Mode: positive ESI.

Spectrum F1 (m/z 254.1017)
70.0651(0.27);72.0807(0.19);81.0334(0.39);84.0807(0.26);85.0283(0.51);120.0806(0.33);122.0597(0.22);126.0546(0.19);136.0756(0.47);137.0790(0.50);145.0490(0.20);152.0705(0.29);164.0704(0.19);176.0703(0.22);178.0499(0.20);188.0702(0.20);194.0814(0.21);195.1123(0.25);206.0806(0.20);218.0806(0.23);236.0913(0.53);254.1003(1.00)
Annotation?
Neutral losses: H2O to 236.0913, 2 H2O to 218.0806, C2H4O2 to 194.0814, C5H8O4 to 122.0597. Small ions: 152.0705 C8H10NO2+, 136.0756 C8H10NO+, 126.0546 C6H8NO2+, 122.0597 C7H8NO+, 120.0806 C8H10N+, 85.0283 C4H5O2+, 84.0807 C5H10N+, 81.0334 C5H5O+, 72.0807 C4H10N+, 70.0651 C4H8N+. Often a marker: 136.0756 (tyrosine immonium), 120.0806 (phenylalanine immonium), 84.0807 (lysine or pipecolate immonium); isomers are possible. RT = 45 s

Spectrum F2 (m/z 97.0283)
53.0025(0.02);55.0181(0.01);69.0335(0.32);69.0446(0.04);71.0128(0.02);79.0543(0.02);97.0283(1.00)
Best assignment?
C5H5O2+; most likely C5H4O2 as [M+H]+. No structure assigned. RT = 62 s.
Peaks:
  m/z 97.0283 C5H5O2+ precursor
  m/z 71.0128 C3H3O2+ (C2H2 lost)
  m/z 69.0335 C4H5O+ (CO lost)
  m/z 55.0181 C3H3O+ (C2H2O lost)
  m/z 53.0025 C3HO+ (C2H4O lost)
Ranked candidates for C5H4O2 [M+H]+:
  4-Pyrone, O=c1ccocc1 (0.14)
  4-Cyclopentene-1,3-dione, O=C1C=CC(=O)C1 (0.04)
  2-Pyrone, O=c1cccco1 (0.04)
  C#CC(=O)C=CO (in silico) (0.03)
  other (0.75)

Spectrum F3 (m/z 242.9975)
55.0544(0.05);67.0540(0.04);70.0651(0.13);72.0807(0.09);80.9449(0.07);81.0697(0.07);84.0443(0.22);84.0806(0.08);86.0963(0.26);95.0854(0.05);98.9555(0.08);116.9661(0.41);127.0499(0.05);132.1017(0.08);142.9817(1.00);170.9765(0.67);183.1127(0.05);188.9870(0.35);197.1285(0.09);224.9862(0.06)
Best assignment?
No confident match or formula. RT = 77 s

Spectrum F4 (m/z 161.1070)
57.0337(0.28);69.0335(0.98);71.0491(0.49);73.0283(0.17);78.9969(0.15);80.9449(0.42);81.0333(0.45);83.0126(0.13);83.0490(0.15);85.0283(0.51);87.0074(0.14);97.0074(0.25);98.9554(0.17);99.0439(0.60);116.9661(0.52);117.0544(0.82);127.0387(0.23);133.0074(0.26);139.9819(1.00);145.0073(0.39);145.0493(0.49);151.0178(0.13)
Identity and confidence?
No annotation. RT = 103 s

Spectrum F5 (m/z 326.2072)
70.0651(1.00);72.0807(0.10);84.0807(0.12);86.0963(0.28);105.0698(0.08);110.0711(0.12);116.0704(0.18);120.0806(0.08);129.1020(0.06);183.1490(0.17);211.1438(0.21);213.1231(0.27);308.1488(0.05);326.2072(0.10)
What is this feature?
[M+H]+ of C16H27N3O4; a weak lead is Ile-Pro-Pro, CCC(C)C(N)C(=O)N1CCCC1C(=O)N1CCCC1C(=O)O or something close to it. Class: Polypeptides. RT = 136 s.
Peaks:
  m/z 326.2072 C16H28N3O4+ precursor
  m/z 213.1231 C10H17N2O3+
  m/z 211.1438 C11H19N2O2+
  m/z 183.1490 C10H19N2O+
  m/z 129.1020 C6H13N2O+
  m/z 120.0806 C8H10N+
  m/z 116.0704 C5H10NO2+
  m/z 110.0711 C5H8N3+
  m/z 105.0698 C8H9+
  m/z 86.0963 C5H12N+
  m/z 84.0807 C5H10N+
  m/z 72.0807 C4H10N+
  m/z 70.0651 C4H8N+
Ranked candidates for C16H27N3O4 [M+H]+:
  Ile-Pro-Pro, CCC(C)C(N)C(=O)N1CCCC1C(=O)N1CCCC1C(=O)O (0.55)
  Leu-Pro-Pro, CC(C)CC(N)C(=O)N1CCCC1C(=O)N1CCCC1C(=O)O (0.13)
  other (0.32)

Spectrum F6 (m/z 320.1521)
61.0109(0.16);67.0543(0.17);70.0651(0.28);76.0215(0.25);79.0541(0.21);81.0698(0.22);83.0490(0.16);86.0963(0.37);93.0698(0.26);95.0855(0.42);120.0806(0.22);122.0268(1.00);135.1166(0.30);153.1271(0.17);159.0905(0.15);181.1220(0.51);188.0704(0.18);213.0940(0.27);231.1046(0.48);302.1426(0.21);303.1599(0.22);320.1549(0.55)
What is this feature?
Neutral losses: H2O to 302.1426. Ranked ion formulas (unconfirmed): C14H26NO5S+ (score 0.90, explains 96%). If right, neutral C14H25NO5S, [M+H]+. Under C14H26NO5S+: peaks explained: 302.1426 C14H24NO4S+, 231.1046 C11H19O3S+, 213.0940 C11H17O2S+, 188.0704 C11H10NO2+, 181.1220 C11H17O2+, 153.1271 C10H17O+, 135.1166 C10H15+, 122.0268 C3H8NO2S+, 120.0806 C8H10N+, 95.0855 C7H11+, 93.0698 C7H9+, 86.0963 C5H12N+, 83.0490 C5H7O+, 81.0698 C6H9+, 79.0541 C6H7+, 76.0215 C2H6NS+, 70.0651 C4H8N+, 67.0543 C5H7+, 61.0109 C2H5S+. RT = 143 s

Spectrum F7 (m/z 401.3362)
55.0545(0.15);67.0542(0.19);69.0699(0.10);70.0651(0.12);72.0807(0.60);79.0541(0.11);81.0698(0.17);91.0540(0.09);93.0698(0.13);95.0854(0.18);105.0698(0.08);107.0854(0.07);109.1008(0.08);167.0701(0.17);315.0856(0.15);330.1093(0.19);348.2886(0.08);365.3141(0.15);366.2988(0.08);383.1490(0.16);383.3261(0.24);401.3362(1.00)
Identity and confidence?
C22H45N2O4+; most likely C22H44N2O4 as [M+H]+. No structure assigned. RT = 156 s.
Peaks:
  m/z 401.3362 C22H45N2O4+ precursor
  m/z 383.3261 C22H43N2O3+ (H2O lost)
  m/z 366.2988 C22H40NO3+ (H2O + NH3 lost)
  m/z 348.2886 C22H38NO2+ (2 H2O + NH3 lost)
  m/z 167.0701 C9H11O3+
  m/z 109.1008 C8H13+
  m/z 107.0854 C8H11+
  m/z 105.0698 C8H9+
  m/z 95.0854 C7H11+
  m/z 93.0698 C7H9+
  m/z 91.0540 C7H7+
  m/z 81.0698 C6H9+
  m/z 79.0541 C6H7+
  m/z 72.0807 C4H10N+
  m/z 70.0651 C4H8N+
  m/z 69.0699 C5H9+
  m/z 67.0542 C5H7+
  m/z 55.0545 C4H7+

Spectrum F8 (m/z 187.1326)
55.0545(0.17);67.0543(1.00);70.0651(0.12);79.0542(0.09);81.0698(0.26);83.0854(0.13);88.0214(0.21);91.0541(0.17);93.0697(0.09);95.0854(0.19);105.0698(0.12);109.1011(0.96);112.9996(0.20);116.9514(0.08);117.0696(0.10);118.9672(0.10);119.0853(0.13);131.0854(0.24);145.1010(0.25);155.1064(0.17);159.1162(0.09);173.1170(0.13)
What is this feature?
Neutral losses: CH4O to 155.1064. Small ions: 173.1170 C9H17O3+, 155.1064 C9H15O2+, 109.1011 C8H13+, 95.0854 C7H11+, 83.0854 C6H11+, 81.0698 C6H9+, 67.0543 C5H7+, 55.0545 C4H7+. RT = 169 s

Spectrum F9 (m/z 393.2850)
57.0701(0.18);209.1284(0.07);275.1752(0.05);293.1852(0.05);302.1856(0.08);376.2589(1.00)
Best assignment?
[M+NH4]+ of C21H33N3O3; best candidate, uncertain: CC(C)(C)C(=O)Nc1cc(NC(=O)C(C)(C)C)cc(NC(=O)C(C)(C)C)c1. Class: Benzene and substituted derivatives. RT = 172 s.
Peaks:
  m/z 376.2589 C21H34N3O3+ (NH3 lost)
  m/z 293.1852 C16H25N2O3+
  m/z 275.1752 C16H23N2O2+
  m/z 209.1284 C11H17N2O2+
  m/z 57.0701 C4H9+
Ranked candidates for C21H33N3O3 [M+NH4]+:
  CC(C)(C)C(=O)Nc1cc(NC(=O)C(C)(C)C)cc(NC(=O)C(C)(C)C)c1 (0.59)
  other (0.41)

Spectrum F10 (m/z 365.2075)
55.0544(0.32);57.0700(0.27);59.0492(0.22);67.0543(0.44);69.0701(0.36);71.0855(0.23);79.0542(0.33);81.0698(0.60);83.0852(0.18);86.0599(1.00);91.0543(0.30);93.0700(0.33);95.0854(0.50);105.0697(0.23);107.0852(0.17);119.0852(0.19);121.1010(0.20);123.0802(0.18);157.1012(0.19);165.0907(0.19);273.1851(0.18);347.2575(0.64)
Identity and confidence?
Small ions: 157.1012 C12H13+, 123.0802 C8H11O+, 121.1010 C9H13+, 119.0852 C9H11+, 107.0852 C8H11+, 105.0697 C8H9+, 95.0854 C7H11+, 93.0700 C7H9+, 91.0543 C7H7+, 86.0599 C4H8NO+, 83.0852 C6H11+, 81.0698 C6H9+, 79.0542 C6H7+, 71.0855 C5H11+, 69.0701 C5H9+, 67.0543 C5H7+, 59.0492 C3H7O+, 57.0700 C4H9+, 55.0544 C4H7+. Often a marker: 91.0543 (benzyl or tropylium); isomers are possible. RT = 184 s

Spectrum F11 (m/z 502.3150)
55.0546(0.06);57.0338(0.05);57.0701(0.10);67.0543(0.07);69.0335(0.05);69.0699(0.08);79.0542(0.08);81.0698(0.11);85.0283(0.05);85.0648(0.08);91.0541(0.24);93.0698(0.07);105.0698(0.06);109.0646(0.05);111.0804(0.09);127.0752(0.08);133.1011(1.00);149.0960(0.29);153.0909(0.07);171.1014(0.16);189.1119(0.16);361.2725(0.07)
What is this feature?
Likely CCCc1ccc(C2OC(C(O)CO)C3OC(c4ccc(CCC)cc4)OC(CCC)C3O2)cc1 (C29H40O6, [M+NH4]+). Class: Benzene and substituted derivatives. RT = 192 s.
Peaks:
  m/z 361.2725 C23H37O3+
  m/z 189.1119 C9H17O4+
  m/z 171.1014 C9H15O3+
  m/z 153.0909 C9H13O2+
  m/z 149.0960 C10H13O+
  m/z 133.1011 C10H13+
  m/z 127.0752 C7H11O2+
  m/z 111.0804 C7H11O+
  m/z 109.0646 C7H9O+
  m/z 105.0698 C8H9+
  m/z 93.0698 C7H9+
  m/z 91.0541 C7H7+ benzyl/tropylium
  m/z 85.0648 C5H9O+
  m/z 85.0283 C4H5O2+
  m/z 81.0698 C6H9+
  m/z 79.0542 C6H7+
  m/z 69.0699 C5H9+
  m/z 69.0335 C4H5O+
  m/z 67.0543 C5H7+
  m/z 57.0701 C4H9+
  m/z 57.0338 C3H5O+
  m/z 55.0546 C4H7+
Ranked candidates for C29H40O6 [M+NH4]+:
  CCCc1ccc(C2OC(C(O)CO)C3OC(c4ccc(CCC)cc4)OC(CCC)C3O2)cc1 (0.80)
  other (0.20)

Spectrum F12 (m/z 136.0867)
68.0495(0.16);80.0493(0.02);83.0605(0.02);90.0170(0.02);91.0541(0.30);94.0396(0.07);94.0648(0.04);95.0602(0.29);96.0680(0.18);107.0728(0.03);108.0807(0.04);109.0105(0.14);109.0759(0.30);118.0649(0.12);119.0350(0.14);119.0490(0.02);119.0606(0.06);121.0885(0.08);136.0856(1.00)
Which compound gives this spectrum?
Ion formula C7H10N3+; adduct and structure open. RT = 227 s.
Peaks:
  m/z 136.0856 C7H10N3+ precursor
  m/z 119.0606 C7H7N2+ (NH3 lost)
  m/z 109.0759 C6H9N2+ (HCN lost)
  m/z 95.0602 C5H7N2+ (C2H3N lost)
  m/z 94.0648 C6H8N+ (CH2N2 lost)
  m/z 94.0396 C4H4N3+ (C3H6 lost)
  m/z 83.0605 C4H7N2+ (C3H3N lost)
  m/z 80.0493 C5H6N+ (C2H4N2 lost)
  m/z 68.0495 C4H6N+ (C3H4N2 lost)

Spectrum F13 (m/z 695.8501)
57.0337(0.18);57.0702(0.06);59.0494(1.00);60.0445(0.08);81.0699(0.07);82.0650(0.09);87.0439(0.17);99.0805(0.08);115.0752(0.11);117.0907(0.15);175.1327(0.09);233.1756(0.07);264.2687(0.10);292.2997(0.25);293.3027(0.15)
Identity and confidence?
Small ions: 117.0907 C6H13O2+, 115.0752 C6H11O2+, 99.0805 C6H11O+, 87.0439 C4H7O2+, 82.0650 C5H8N+, 81.0699 C6H9+, 60.0445 C2H6NO+, 59.0494 C3H7O+, 57.0702 C4H9+, 57.0337 C3H5O+. RT = 257 s

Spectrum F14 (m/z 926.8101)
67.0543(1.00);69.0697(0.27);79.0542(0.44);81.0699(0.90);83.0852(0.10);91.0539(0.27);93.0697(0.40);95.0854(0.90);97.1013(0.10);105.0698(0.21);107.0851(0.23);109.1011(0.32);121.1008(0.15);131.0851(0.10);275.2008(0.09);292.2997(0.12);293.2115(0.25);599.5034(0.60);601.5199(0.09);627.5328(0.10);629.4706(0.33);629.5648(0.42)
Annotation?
C59H108NO6+; most likely C59H104O6 as [M+NH4]+. No structure assigned. Class: Glycerolipids. RT = 320 s.
Peaks:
  m/z 627.5328 C41H71O4+
  m/z 601.5199 C39H69O4+
  m/z 599.5034 C39H67O4+
  m/z 293.2115 C18H29O3+
  m/z 292.2997 C20H38N+
  m/z 275.2008 C18H27O2+
  m/z 131.0851 C10H11+
  m/z 121.1008 C9H13+
  m/z 109.1011 C8H13+
  m/z 107.0851 C8H11+
  m/z 105.0698 C8H9+
  m/z 97.1013 C7H13+
  m/z 95.0854 C7H11+
  m/z 93.0697 C7H9+
  m/z 91.0539 C7H7+
  m/z 83.0852 C6H11+
  m/z 81.0699 C6H9+
  m/z 79.0542 C6H7+
  m/z 69.0697 C5H9+
  m/z 67.0543 C5H7+

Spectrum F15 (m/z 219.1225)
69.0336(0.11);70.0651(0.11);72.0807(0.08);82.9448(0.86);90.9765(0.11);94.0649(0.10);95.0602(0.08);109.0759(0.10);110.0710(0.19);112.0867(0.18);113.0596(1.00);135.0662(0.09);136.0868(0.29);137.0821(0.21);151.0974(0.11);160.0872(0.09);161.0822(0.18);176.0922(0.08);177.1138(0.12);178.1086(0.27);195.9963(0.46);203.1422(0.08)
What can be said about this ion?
Small ions: 161.0822 C8H9N4+, 151.0974 C7H11N4+, 137.0821 C6H9N4+, 136.0868 C7H10N3+, 135.0662 C6H7N4+, 113.0596 C6H9O2+, 112.0867 C5H10N3+, 110.0710 C5H8N3+, 109.0759 C6H9N2+, 95.0602 C5H7N2+, 94.0649 C6H8N+, 72.0807 C4H10N+, 70.0651 C4H8N+, 69.0336 C4H5O+. Often a marker: 110.0710 (histidine immonium); isomers are possible. RT = 331 s

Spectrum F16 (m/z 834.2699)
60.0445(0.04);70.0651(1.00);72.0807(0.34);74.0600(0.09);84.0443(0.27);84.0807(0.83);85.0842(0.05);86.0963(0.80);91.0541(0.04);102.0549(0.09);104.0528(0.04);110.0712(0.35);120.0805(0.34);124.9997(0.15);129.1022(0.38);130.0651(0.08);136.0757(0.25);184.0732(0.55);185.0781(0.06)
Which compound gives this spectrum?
Small ions: 136.0757 C8H10NO+, 130.0651 C9H8N+, 129.1022 C6H13N2O+, 120.0805 C8H10N+, 110.0712 C5H8N3+, 102.0549 C4H8NO2+, 86.0963 C5H12N+, 84.0807 C5H10N+, 84.0443 C4H6NO+, 74.0600 C3H8NO+, 72.0807 C4H10N+, 70.0651 C4H8N+. Often a marker: 136.0757 (tyrosine immonium), 120.0805 (phenylalanine immonium), 110.0712 (histidine immonium); isomers are possible. RT = 352 s

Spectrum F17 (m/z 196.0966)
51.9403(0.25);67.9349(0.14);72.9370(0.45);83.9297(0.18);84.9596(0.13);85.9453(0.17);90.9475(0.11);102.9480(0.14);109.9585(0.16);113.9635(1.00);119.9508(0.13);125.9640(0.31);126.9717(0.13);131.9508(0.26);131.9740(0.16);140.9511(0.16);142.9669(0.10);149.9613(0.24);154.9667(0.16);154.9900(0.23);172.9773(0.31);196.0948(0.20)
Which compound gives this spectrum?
Ion formula probably C10H14NO3+. Much of the strong signal is not assigned to this ion. RT = 353 s

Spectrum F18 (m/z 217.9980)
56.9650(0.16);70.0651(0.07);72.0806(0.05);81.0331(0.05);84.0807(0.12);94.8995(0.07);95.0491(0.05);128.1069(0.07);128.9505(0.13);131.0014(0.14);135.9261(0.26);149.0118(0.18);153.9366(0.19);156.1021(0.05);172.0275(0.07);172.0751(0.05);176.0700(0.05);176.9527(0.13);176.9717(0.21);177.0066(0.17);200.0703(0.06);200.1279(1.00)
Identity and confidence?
Probably not a sample metabolite as such: iron adduct ion, FeC5H10N2O4+. RT = 359 s

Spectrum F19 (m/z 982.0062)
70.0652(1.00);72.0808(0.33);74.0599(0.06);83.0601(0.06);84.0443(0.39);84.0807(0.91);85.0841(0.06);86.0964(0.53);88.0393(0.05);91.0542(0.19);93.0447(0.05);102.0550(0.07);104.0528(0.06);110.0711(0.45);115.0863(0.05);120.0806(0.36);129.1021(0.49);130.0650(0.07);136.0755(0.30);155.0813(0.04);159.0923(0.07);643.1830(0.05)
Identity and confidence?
Small ions: 136.0755 C8H10NO+, 130.0650 C9H8N+, 129.1021 C6H13N2O+, 120.0806 C8H10N+, 115.0863 C5H11N2O+, 110.0711 C5H8N3+, 102.0550 C4H8NO2+, 91.0542 C7H7+, 88.0393 C3H6NO2+, 86.0964 C5H12N+, 84.0807 C5H10N+, 84.0443 C4H6NO+, 83.0601 C4H7N2+, 74.0599 C3H8NO+, 72.0808 C4H10N+, 70.0652 C4H8N+. Often a marker: 136.0755 (tyrosine immonium), 120.0806 (phenylalanine immonium), 110.0711 (histidine immonium); isomers are possible. RT = 362 s

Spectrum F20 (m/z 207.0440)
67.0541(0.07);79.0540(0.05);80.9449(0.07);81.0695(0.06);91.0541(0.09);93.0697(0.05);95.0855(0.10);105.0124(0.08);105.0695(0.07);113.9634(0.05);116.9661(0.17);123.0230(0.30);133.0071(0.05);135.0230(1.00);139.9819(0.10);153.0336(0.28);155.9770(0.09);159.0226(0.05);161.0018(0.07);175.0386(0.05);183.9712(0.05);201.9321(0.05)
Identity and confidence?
Small ions: 67.0541 C5H7+. RT = 402 s

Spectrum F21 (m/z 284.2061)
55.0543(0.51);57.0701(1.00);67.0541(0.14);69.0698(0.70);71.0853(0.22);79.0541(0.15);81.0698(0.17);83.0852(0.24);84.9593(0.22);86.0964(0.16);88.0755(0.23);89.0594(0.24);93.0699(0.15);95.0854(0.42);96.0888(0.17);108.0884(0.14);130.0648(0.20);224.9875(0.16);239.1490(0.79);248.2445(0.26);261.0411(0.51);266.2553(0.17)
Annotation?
Ion formula probably C12H30NO6+. This spectrum alone may not be enough to confirm it. RT = 440 s.
Peaks:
  m/z 239.1490 C10H23O6+ (C2H7N lost)
  m/z 95.0854 C7H11+
  m/z 93.0699 C7H9+
  m/z 89.0594 C4H9O2+
  m/z 83.0852 C6H11+
  m/z 81.0698 C6H9+
  m/z 79.0541 C6H7+
  m/z 71.0853 C5H11+
  m/z 69.0698 C5H9+
  m/z 67.0541 C5H7+
  m/z 57.0701 C4H9+
  m/z 55.0543 C4H7+

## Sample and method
Sample origin: Mus musculus
Acquired on: Q Exactive
Health: Chagas disease (infected)
Method: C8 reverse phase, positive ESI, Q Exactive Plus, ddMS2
Stomach position: right
Material: stomach tissue
Time: 89 days
Data set: Mice GIMap Stomach Positive
